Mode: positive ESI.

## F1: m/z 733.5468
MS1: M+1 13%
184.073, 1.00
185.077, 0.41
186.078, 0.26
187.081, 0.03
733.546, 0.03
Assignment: Ion formula probably C39H78N2O8P+. This ion alone may not settle the call. Confidence 0.64. Retention time: 436 s. Energy setting: 22.5.
Assigned peaks: m/z 184.073 C5H15NO4P+; m/z 733.546 C39H78N2O8P+ precursor

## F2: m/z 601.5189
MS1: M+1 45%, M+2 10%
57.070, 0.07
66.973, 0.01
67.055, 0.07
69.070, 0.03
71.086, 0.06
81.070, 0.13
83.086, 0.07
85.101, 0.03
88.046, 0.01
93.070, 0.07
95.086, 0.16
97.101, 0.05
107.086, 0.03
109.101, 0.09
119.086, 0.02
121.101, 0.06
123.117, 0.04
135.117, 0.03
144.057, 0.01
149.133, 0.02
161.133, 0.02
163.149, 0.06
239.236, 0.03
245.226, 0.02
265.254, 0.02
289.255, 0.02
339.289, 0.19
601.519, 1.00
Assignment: Ion formula probably C39H69O4+. Retention time: 437 s. Energy setting: 22.5.
Assigned peaks: m/z 57.070 C4H9+; m/z 67.055 C5H7+; m/z 69.070 C5H9+; m/z 71.086 C5H11+; m/z 81.070 C6H9+; m/z 83.086 C6H11+; m/z 85.101 C6H13+; m/z 93.070 C7H9+; m/z 95.086 C7H11+; m/z 97.101 C7H13+; m/z 107.086 C8H11+; m/z 109.101 C8H13+; m/z 119.086 C9H11+; m/z 121.101 C9H13+; m/z 123.117 C9H15+; m/z 135.117 C10H15+; m/z 149.133 C11H17+; m/z 161.133 C12H17+; m/z 163.149 C12H19+; m/z 239.236 C16H31O+; m/z 245.226 C18H29+; m/z 339.289 C21H39O3+; m/z 601.519 C39H69O4+ precursor

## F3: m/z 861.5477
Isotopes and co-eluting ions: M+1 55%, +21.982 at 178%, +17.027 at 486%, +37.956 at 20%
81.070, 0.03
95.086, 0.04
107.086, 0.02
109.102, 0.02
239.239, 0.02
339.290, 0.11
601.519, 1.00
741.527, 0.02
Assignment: Likely formula C45H81O13P ([M+H]+, ion C45H82O13P+). Confidence 0.90. Retention time: 438 s. Energy setting: 22.5.
Assigned peaks: m/z 339.290 C21H39O3+; m/z 601.519 C39H69O4+

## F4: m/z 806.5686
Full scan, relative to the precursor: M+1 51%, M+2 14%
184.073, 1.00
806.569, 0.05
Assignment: Likely formula C46H80NO8P ([M+H]+, ion C46H81NO8P+). Confidence 0.88. Retention time: 439 s. Energy setting: 22.5.
Assigned peaks: m/z 184.073 C5H15NO4P+; m/z 806.569 C46H81NO8P+ precursor

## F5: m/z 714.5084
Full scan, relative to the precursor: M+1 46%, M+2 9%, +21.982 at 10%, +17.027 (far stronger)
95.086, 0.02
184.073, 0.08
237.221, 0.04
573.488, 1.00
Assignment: Ion formula probably C39H73NO8P+. Confidence 0.80. Retention time: 440 s. Energy setting: 22.5.
Assigned peaks: m/z 184.073 C5H15NO4P+; m/z 573.488 C37H65O4+

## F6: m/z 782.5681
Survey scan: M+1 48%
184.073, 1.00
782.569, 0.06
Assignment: Probably PC 36:4, C44H80NO8P, as [M+H]+. Confidence 0.74. Retention time: 442 s. Energy setting: 22.5.
Assigned peaks: m/z 184.073 C5H15NO4P+; m/z 782.569 C44H81NO8P+ precursor

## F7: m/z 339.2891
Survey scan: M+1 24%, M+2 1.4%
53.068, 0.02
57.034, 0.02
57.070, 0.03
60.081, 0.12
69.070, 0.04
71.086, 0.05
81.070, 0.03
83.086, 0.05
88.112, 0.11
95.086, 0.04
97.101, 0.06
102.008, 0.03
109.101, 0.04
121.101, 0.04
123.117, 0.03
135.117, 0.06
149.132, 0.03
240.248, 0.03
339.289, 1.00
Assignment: Ion formula C21H39O3+; adduct and structure open. Class: Glycerolipids. May be an in-source fragment. Confidence 1.00. Retention time: 442 s. Energy setting: 22.5.
Assigned peaks: m/z 57.034 C3H5O+; m/z 57.070 C4H9+; m/z 69.070 C5H9+; m/z 71.086 C5H11+; m/z 81.070 C6H9+; m/z 83.086 C6H11+; m/z 95.086 C7H11+; m/z 97.101 C7H13+; m/z 109.101 C8H13+; m/z 121.101 C9H13+; m/z 123.117 C9H15+; m/z 135.117 C10H15+; m/z 149.132 C11H17+; m/z 339.289 C21H39O3+ precursor

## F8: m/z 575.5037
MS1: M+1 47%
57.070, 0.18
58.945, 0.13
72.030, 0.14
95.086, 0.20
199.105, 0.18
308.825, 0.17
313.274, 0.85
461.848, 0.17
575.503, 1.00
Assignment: Tentative formulas, best first: C37H67O4+, score 0.59. The first would be C37H66O4 as [M+H]+. Assuming C37H67O4+: fragment formulas: 313.274 C19H37O3+, 95.086 C7H11+, 57.070 C4H9+. Retention time: 442 s. Energy setting: 22.5.

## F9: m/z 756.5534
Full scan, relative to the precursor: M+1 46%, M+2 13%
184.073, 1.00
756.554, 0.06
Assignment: Likely formula C42H78NO8P ([M+H]+, ion C42H79NO8P+). Class: Glycerophospholipids. Confidence 0.88. Retention time: 443 s. Energy setting: 22.5.
Assigned peaks: m/z 184.073 C5H15NO4P+; m/z 756.554 C42H79NO8P+ precursor

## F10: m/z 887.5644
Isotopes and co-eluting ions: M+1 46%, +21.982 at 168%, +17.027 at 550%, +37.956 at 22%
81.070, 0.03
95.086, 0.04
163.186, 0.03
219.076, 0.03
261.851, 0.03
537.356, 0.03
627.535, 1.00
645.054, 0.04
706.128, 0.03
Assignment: Likely formula C47H83O13P ([M+H]+, ion C47H84O13P+). Confidence 0.81. Retention time: 443 s. Energy setting: 22.5.
Assigned peaks: m/z 627.535 C41H71O4+

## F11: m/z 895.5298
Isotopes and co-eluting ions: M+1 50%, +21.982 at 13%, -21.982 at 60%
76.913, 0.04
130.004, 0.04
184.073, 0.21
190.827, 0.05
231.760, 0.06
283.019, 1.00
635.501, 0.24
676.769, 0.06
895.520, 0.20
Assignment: Likely formula C46H81O13P ([M+Na]+, ion C46H81NaO13P+). Class: Glycerophospholipids. This scan alone may not settle the call. Confidence 0.90. Retention time: 443 s. Energy setting: 22.5.
Assigned peaks: m/z 184.073 C9H12O4+•; m/z 283.019 C6H13NaO9P+

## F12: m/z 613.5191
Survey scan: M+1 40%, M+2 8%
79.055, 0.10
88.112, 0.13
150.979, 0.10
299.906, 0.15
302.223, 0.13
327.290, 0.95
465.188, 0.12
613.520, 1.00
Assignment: Ion formula probably C40H69O4+. This scan alone may not settle the call. Confidence 0.76. Retention time: 443 s. Energy setting: 22.5.
Assigned peaks: m/z 79.055 C6H7+; m/z 302.223 C20H30O2+•; m/z 327.290 C20H39O3+; m/z 613.520 C40H69O4+ precursor

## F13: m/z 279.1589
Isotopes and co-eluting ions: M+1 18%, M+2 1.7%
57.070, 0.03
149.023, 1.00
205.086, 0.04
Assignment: Likely formula C16H22O4 ([M+H]+, ion C16H23O4+). Class: Benzene and substituted derivatives. Confidence 0.77. Retention time: 444 s. Energy setting: 22.5.
Assigned peaks: m/z 149.023 C8H5O3+
Possible structures for C16H22O4 [M+H]+ (probability): Dibutyl phthalate, CCCCOC(=O)c1ccccc1C(=O)OCCCC (44%); Diisobutyl phthalate, CC(C)COC(=O)c1ccccc1C(=O)OCC(C)C (9%); Butyl isobutyl phthalate, CCCCOC(=O)c1ccccc1C(=O)OCC(C)C (7%); Octyl hydrogen phthalate, CCCCCCCCOC(=O)c1ccccc1C(=O)O (6%); none of these (34%)

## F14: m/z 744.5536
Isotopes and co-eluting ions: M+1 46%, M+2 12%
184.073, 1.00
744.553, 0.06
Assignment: Likely formula C41H78NO8P ([M+H]+, ion C41H79NO8P+). Class: Glycerophospholipids. Confidence 0.89. Retention time: 445 s. Energy setting: 22.5.
Assigned peaks: m/z 184.073 C5H15NO4P+; m/z 744.553 C41H79NO8P+ precursor

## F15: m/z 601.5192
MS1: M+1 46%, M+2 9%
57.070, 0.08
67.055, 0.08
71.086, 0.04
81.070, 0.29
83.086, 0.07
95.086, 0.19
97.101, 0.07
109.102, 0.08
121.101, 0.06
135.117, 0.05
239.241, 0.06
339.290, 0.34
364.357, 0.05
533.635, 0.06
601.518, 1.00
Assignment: Ion formula probably C39H69O4+. Retention time: 445 s. Energy setting: 22.5.
Assigned peaks: m/z 57.070 C4H9+; m/z 67.055 C5H7+; m/z 71.086 C5H11+; m/z 81.070 C6H9+; m/z 83.086 C6H11+; m/z 95.086 C7H11+; m/z 97.101 C7H13+; m/z 109.102 C8H13+; m/z 121.101 C9H13+; m/z 135.117 C10H15+; m/z 339.290 C21H39O3+; m/z 601.518 C39H69O4+ precursor

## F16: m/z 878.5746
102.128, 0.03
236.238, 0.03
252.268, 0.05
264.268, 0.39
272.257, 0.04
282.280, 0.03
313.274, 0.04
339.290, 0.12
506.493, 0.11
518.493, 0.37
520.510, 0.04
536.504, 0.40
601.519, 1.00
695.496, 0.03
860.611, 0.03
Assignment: Ion formula C45H85NO13P+; adduct and structure open. This scan alone may not settle the call. Confidence 0.96. The spectrum may be mixed. Retention time: 445 s. Energy setting: 22.5.
Assigned peaks: m/z 252.268 C17H34N+; m/z 264.268 C18H34N+; m/z 272.257 C16H34NO2+; m/z 339.290 C21H39O3+; m/z 506.493 C33H64NO2+; m/z 518.493 C34H64NO2+; m/z 520.510 C34H66NO2+; m/z 536.504 C34H66NO3+; m/z 601.519 C39H69O4+

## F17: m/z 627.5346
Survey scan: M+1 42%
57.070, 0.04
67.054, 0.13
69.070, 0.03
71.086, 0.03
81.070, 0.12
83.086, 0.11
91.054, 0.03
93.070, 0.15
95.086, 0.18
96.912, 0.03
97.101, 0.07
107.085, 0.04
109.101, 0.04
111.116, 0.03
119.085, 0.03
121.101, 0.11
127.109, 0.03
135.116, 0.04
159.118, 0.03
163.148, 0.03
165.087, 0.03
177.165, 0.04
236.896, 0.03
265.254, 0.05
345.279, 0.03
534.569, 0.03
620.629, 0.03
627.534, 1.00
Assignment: Likely formula C41H72O5 ([M+H-H2O]+, ion C41H71O4+). Class: Glycerolipids. Confidence 0.82. Retention time: 446 s. Energy setting: 22.5.
Assigned peaks: m/z 57.070 C4H9+; m/z 67.054 C5H7+; m/z 69.070 C5H9+; m/z 71.086 C5H11+; m/z 81.070 C6H9+; m/z 83.086 C6H11+; m/z 91.054 C7H7+; m/z 93.070 C7H9+; m/z 95.086 C7H11+; m/z 97.101 C7H13+; m/z 107.085 C8H11+; m/z 109.101 C8H13+; m/z 111.116 C8H15+; m/z 119.085 C9H11+; m/z 121.101 C9H13+; m/z 135.116 C10H15+; m/z 163.148 C12H19+; m/z 177.165 C13H21+; m/z 265.254 C18H33O+; m/z 345.279 C23H37O2+; m/z 627.534 C41H71O4+ precursor

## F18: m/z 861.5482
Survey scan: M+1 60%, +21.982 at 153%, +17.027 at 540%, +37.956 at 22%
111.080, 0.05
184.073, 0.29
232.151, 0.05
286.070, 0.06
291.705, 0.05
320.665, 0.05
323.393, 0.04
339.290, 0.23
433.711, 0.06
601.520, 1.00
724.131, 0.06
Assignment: Ion formula probably C45H82O13P+. Confidence 0.68. Retention time: 446 s. Energy setting: 22.5.
Assigned peaks: m/z 111.080 C7H11O+; m/z 184.073 C9H12O4+•; m/z 339.290 C21H39O3+; m/z 601.520 C39H69O4+

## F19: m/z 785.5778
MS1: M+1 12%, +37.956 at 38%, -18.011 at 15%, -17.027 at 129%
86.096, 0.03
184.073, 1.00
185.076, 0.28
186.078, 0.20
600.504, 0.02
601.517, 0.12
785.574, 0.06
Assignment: Ion formula probably C43H82N2O8P+. This ion alone may not settle the call. Confidence 0.82. Retention time: 446 s. Energy setting: 22.5.
Assigned peaks: m/z 184.073 C5H15NO4P+; m/z 785.574 C43H82N2O8P+ precursor

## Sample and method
Species: Homo sapiens
Mass spectrometer: Thermo Q Exactive Orbitrap
Study design: Monophasic lipid extraction was characterised in HepG2 cancer cells. Cells were treated with a desaturase inhibitor for 24 h and compared with untreated controls to see changes in lipid families.
Method: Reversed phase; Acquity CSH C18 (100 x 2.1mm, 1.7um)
Time: 24 h
Strain: HepG2
Material: HepG2 cells
Treatment: desaturase inhibitor
Title: Monophasic lipidomics extraction in cancer cell line
Accession: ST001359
